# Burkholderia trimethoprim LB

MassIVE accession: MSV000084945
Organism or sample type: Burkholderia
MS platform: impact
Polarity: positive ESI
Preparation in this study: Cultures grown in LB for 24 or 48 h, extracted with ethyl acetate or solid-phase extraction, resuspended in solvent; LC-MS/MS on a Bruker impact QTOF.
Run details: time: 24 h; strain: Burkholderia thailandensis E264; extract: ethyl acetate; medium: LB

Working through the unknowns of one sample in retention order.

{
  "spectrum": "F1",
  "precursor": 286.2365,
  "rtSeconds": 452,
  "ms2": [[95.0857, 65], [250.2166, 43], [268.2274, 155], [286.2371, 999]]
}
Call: Neutral losses: H2O to 268.2274, 2 H2O to 250.2166. Fragment formulas: 268.2274 C16H30NO2+, 250.2166 C16H28NO+, 95.0857 C7H11+. Likely formula C16H31NO3 ([M+H]+, ion C16H32NO3+).
Ranked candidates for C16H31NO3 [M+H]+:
15% 5-amino-6-cyclohexyl-4-hydroxy-2-isobutyl-hexanoic acid, CC(C)CC(CC(O)C(N)CC1CCCCC1)C(=O)O
7% 10-hydroxy-11-piperidin-1-ylundecanoic acid, O=C(O)CCCCCCCCC(O)CN1CCCCC1
5% CC(C)CC(CC(=O)C(CO)NC(C)C)C(=O)C(C)C
73% something else

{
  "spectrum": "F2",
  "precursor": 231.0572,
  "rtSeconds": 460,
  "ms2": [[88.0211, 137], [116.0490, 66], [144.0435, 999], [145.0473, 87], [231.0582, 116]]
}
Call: Fragments: 144.0435 C9H6NO+, 116.0490 C8H6N+, 88.0211 C3H6NS+. [M+H]+ of C12H10N2OS; best candidate, uncertain: 3-(4,5-dihydro-1,3-thiazole-2-carbonyl)-1H-indole, O=C(C1=NCCS1)c1c[nH]c2ccccc12.
Ranked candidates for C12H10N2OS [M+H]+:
56% 3-(4,5-dihydro-1,3-thiazole-2-carbonyl)-1H-indole, O=C(C1=NCCS1)c1c[nH]c2ccccc12
44% something else

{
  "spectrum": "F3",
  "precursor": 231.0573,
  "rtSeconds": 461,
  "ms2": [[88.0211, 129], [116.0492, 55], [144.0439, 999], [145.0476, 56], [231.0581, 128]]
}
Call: Assigned ions: 144.0439 C9H6NO+, 116.0492 C8H6N+, 88.0211 C3H6NS+. [M+H]+ of C12H10N2OS; best candidate, uncertain: 3-(4,5-dihydro-1,3-thiazole-2-carbonyl)-1H-indole, O=C(C1=NCCS1)c1c[nH]c2ccccc12. Likely class: Indoles and derivatives.
Ranked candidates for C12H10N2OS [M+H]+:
56% 3-(4,5-dihydro-1,3-thiazole-2-carbonyl)-1H-indole, O=C(C1=NCCS1)c1c[nH]c2ccccc12
44% something else
